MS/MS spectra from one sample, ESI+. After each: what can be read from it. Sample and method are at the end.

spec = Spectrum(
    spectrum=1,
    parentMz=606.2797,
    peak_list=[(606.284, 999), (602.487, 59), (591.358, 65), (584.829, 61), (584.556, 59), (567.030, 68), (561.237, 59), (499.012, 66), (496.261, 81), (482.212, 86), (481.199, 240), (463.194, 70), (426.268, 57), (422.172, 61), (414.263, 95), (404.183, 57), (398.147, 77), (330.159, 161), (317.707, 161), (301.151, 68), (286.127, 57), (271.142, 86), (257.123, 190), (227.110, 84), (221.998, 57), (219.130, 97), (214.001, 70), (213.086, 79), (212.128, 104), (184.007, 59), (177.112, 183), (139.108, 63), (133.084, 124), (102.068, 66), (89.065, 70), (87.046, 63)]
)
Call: No confident formula. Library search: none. RT 4.6 min.

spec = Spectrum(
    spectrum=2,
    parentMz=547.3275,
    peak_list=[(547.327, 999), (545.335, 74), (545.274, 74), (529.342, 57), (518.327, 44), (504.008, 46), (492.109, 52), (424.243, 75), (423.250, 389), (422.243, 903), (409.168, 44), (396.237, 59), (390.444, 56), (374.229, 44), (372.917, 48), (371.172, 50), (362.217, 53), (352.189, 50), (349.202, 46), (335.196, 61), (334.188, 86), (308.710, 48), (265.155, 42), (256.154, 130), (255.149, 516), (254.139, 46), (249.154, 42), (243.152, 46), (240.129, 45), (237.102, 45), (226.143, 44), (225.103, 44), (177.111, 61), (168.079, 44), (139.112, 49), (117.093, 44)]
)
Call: Likely formula C32H42N4O4 ([M+H]+, ion C32H43N4O4+). A better scan would help confirm this. (p = 0.72). RT 4.7 min.
Fragment ions: 139.112 = C9H15O+; 225.103 = C14H13N2O+; 226.143 = C12H20NO3+; 237.102 = C15H13N2O+; 249.154 = C9H21N4O4+; 254.139 = C13H20NO4+; 255.149 = C16H19N2O+; 265.155 = C14H21N2O3+; 335.196 = C18H27N2O4+; 349.202 = C21H25N4O+ (loss of C11H18O3); 352.189 = C22H26NO3+ (loss of C10H17N3O); 422.243 = C25H32N3O3+ (loss of C7H11NO); 423.250 = C27H35O4+ (loss of C5H8N4); 547.327 = C32H43N4O4+ (precursor)

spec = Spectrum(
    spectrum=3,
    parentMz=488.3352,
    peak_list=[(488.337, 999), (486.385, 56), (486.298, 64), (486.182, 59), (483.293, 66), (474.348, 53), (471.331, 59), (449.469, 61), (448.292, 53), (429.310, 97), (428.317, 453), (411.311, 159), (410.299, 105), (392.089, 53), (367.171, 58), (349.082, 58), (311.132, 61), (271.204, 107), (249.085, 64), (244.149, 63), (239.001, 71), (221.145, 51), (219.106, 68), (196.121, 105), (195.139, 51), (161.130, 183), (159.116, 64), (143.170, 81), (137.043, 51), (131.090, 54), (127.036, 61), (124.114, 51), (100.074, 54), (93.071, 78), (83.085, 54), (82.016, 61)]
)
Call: Composition C29H46NO5+; not identified further. A better scan would help confirm this. RT 4.5 min.

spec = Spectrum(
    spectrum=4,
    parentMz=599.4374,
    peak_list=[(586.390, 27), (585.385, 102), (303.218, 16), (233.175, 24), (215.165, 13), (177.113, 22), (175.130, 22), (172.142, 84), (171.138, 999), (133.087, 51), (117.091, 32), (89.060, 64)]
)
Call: [M+H]+ of C30H62O11; a weak lead is PPG (10), CC(O)COC(C)COC(C)COC(C)COC(C)COC(C)COC(C)COC(C)COC(C)COC(C)CO or something close to it. A better scan would help confirm this. (p = 0.68). RT 5.0 min.
Fragment ions: 89.060 = C4H9O2+; 171.138 = C10H19O2+
Ranked candidates for C30H62O11 [M+H]+: PPG (10), CC(O)COC(C)COC(C)COC(C)COC(C)COC(C)COC(C)COC(C)COC(C)COC(C)CO, p=42%; CC(O)COC(C)COC(C)COC(C)COC(C)COCC(C)OCC(C)OCC(C)OCC(C)OCC(C)O, p=14%; not listed, p=44%

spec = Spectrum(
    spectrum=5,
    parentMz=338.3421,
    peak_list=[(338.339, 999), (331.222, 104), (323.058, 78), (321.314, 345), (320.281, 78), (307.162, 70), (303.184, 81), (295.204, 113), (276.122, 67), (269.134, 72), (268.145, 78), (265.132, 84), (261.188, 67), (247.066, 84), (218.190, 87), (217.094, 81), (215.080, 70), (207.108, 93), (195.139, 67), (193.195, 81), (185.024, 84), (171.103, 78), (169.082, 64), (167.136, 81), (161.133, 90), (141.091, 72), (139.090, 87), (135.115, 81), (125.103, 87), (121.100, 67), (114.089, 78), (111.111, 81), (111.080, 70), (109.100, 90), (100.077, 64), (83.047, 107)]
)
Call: Tentative composition C22H44NO+. RT 4.7 min.

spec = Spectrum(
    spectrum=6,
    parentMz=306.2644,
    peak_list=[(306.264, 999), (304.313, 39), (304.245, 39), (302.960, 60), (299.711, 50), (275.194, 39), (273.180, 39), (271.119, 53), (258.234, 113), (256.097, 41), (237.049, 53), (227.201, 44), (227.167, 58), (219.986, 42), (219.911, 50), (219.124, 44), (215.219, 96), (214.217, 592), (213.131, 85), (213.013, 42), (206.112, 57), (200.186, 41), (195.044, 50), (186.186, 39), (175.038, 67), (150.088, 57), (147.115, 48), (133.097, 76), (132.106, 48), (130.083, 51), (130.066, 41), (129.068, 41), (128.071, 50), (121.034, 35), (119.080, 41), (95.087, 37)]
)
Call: Tentative composition C16H36NO4+. A better scan would help confirm this. (p = 0.80). RT 4.3 min.
Fragment ions: 128.071 = C6H10NO2+ (loss of C10H26O2); 214.217 = C13H28NO+ (loss of C3H8O3); 227.201 = C14H27O2+ (loss of C2H9NO2); 306.264 = C16H36NO4+ (precursor)

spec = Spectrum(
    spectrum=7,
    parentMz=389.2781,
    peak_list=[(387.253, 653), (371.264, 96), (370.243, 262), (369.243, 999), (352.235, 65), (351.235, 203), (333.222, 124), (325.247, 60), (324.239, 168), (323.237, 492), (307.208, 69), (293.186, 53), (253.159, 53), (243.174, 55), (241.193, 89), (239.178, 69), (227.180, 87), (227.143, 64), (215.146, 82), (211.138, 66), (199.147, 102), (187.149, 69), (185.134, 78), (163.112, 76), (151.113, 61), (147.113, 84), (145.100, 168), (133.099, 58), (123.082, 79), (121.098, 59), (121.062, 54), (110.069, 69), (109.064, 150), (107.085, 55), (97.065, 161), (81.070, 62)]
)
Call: By mass alone: 163.112 C11H15O+, 107.085 C8H11+, 81.070 C6H9+. No confident formula. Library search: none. RT 4.8 min.

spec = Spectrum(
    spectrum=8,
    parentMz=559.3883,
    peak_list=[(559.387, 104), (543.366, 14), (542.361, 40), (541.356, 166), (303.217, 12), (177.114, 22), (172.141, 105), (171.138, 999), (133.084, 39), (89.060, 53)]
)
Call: By mass alone: 171.138 C10H19O2+, 89.060 C4H9O2+. Tentative formulas, best first: C36H51N2O3+ 0.55. Top candidate: [M+H]+ of C36H50N2O3. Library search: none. RT 5.0 min.

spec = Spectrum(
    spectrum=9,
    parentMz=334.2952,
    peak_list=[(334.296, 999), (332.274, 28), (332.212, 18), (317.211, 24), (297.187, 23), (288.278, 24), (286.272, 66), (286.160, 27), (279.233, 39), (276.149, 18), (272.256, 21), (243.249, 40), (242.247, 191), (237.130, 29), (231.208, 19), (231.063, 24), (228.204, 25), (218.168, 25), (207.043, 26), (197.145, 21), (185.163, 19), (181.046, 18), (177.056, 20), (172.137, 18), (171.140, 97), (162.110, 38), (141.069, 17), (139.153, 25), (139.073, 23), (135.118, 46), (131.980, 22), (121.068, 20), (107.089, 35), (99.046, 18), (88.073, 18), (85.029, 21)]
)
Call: Tentative composition C18H40NO4+. RT 4.9 min.

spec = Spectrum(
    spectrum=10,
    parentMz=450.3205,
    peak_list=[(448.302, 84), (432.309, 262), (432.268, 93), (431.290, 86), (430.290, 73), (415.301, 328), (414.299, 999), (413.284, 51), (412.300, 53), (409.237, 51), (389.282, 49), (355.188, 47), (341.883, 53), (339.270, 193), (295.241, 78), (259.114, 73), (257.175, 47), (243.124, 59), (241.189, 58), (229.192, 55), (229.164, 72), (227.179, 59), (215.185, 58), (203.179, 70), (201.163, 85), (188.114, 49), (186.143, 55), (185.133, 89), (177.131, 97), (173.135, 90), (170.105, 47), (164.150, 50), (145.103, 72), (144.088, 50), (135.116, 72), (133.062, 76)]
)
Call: Likely formula C26H43NO5 ([M+H]+, ion C26H44NO5+). Likely class: Steroids and steroid derivatives. (p = 0.88). RT 4.8 min.
Fragment ions: 135.116 = C10H15+; 185.133 = C14H17+; 201.163 = C15H21+; 203.179 = C15H23+; 227.179 = C17H23+; 257.175 = C14H25O4+ (loss of C12H19NO); 339.270 = C24H35O+ (loss of C2H9NO4); 414.299 = C26H40NO3+ (loss of 2 H2O); 432.309 = C26H42NO4+ (loss of H2O)
Ranked candidates for C26H43NO5 [M+H]+: glycodeoxycholic acid, CC(CCC(=O)NCC(=O)O)C1CCC2C3CCC4CC(O)CCC4(C)C3CC(O)C12C, p=30%; Glycohyodeoxycholic acid, CC(CCC(=O)NCC(=O)O)C1CCC2C3CC(O)C4CC(O)CCC4(C)C3CCC12C, p=8%; not listed, p=62%

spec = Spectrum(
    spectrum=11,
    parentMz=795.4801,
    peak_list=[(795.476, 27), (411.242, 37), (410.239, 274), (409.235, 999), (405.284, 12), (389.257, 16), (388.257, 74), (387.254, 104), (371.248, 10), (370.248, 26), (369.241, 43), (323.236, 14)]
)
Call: Tentative composition C48H68NaO8+. Likely class: Steroids and steroid derivatives. (p = 0.77). RT 4.8 min.
Fragment ions: 387.254 = C24H35O4+; 795.476 = C48H68NaO8+ (precursor)

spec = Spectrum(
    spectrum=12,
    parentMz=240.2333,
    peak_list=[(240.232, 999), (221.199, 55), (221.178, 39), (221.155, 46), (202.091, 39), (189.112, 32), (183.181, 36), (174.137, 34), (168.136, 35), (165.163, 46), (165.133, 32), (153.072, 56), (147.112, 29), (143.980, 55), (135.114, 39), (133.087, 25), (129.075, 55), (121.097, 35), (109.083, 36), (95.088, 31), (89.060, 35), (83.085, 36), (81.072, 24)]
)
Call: Tentative composition C15H30NO+. A better scan would help confirm this. RT 4.7 min.

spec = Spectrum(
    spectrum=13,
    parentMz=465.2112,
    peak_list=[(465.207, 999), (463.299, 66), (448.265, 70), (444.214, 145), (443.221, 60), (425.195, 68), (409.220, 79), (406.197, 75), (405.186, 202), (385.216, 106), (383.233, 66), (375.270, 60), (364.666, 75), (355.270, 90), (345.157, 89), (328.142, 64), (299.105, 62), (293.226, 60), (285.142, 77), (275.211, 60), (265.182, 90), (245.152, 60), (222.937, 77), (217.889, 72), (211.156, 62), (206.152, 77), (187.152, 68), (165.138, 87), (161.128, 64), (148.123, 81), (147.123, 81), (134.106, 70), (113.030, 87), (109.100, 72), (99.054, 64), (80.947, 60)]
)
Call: Tentative composition C22H34NaO9+. A better scan would help confirm this. RT 4.8 min.

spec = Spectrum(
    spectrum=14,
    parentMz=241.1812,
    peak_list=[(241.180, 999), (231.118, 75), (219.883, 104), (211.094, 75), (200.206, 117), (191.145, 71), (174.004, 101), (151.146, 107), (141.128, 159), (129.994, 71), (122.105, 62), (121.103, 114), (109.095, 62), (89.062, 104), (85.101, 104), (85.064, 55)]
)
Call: Tentative composition C14H25O3+. A better scan would help confirm this. RT 4.9 min.

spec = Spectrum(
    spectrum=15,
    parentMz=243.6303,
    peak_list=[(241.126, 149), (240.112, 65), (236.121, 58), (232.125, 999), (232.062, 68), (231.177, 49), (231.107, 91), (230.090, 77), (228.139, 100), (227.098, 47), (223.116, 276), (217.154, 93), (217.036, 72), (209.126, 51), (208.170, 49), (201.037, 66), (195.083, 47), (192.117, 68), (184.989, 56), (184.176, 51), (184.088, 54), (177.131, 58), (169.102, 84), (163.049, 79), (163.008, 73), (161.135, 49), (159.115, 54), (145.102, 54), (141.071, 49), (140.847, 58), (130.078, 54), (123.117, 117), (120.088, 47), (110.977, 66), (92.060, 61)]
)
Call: No confident formula. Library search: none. RT 5.1 min.

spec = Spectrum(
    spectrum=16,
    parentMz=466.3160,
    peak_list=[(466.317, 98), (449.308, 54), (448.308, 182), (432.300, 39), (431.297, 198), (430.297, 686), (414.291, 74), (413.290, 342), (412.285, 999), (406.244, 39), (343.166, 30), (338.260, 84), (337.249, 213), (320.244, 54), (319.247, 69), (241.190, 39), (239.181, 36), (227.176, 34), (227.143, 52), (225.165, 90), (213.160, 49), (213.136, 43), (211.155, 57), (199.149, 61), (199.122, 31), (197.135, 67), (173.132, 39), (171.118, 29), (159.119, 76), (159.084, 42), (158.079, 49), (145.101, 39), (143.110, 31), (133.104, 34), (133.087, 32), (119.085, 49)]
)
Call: [M+H]+ of C26H43NO6; probably glycocholic acid, CC(CCC(=O)NCC(=O)O)C1CCC2C3C(O)CC4CC(O)CCC4(C)C3CC(O)C12C or a near isomer. A better scan would help confirm this. (p = 0.87). RT 4.3 min.
Fragment ions: 119.085 = C9H11+; 227.143 = C16H19O+; 319.247 = C17H35O5+ (loss of C9H9NO); 320.244 = C16H34NO5+ (loss of C10H10O); 412.285 = C26H38NO3+ (loss of 3 H2O); 466.317 = C26H44NO6+ (precursor)
Ranked candidates for C26H43NO6 [M+H]+: glycocholic acid, CC(CCC(=O)NCC(=O)O)C1CCC2C3C(O)CC4CC(O)CCC4(C)C3CC(O)C12C, p=22%; CC(CCC(=O)NCC(=O)O)C1CCC2C3(O)CCC4CC(O)CCC4(C)C3CC(O)C12C, p=11%; glycohyocholic acid, CC(CCC(=O)NCC(=O)O)C1CCC2C3C(O)C(O)C4CC(O)CCC4(C)C3CCC12C, p=5%; not listed, p=62%

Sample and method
Sample origin: Homo sapiens
Acquired on: maXis
Study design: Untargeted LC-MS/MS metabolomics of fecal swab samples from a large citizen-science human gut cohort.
Material: feces
Extract: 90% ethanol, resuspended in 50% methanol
Title: AmericanGut3K dataset
Tags: Fecal
